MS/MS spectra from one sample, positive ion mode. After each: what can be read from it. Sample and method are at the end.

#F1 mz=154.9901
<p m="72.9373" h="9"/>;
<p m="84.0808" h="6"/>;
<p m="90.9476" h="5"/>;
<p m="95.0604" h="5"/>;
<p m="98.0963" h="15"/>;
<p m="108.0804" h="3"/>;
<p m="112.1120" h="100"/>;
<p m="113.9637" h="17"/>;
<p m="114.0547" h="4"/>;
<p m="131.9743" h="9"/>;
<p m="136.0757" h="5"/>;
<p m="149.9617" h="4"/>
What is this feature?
Likely iron adduct ion: FeC4H7N2O+. Eluted at 357 s.

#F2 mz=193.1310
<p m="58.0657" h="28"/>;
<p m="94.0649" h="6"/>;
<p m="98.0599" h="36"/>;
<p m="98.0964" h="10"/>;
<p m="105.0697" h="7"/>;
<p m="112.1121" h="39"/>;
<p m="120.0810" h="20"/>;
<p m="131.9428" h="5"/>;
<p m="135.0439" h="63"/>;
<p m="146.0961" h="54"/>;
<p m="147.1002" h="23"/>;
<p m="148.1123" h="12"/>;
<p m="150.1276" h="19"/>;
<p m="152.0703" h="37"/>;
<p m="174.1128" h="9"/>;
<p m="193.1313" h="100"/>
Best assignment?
The ion is C9H18N2NaO+. This ion alone may not settle the call. Eluted at 358 s.

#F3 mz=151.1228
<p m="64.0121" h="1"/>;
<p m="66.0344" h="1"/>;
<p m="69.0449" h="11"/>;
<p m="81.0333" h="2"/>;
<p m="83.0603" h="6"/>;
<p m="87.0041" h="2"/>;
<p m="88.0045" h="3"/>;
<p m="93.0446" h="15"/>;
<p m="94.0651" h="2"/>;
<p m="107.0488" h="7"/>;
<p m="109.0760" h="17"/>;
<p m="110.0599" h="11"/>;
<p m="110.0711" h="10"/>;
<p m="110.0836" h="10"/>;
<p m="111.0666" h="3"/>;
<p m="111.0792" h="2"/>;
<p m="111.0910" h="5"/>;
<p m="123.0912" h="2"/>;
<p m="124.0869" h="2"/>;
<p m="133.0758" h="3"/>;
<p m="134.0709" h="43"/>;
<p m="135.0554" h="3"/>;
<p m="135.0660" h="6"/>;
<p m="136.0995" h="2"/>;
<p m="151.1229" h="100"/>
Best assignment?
Best ion formula, uncertain: C9H15N2+. Eluted at 359 s.

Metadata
Mass spectrometer: Q Exactive
Study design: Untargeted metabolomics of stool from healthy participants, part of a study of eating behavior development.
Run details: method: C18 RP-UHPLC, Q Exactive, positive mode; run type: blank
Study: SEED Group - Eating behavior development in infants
Tags: Metabolomics
Repository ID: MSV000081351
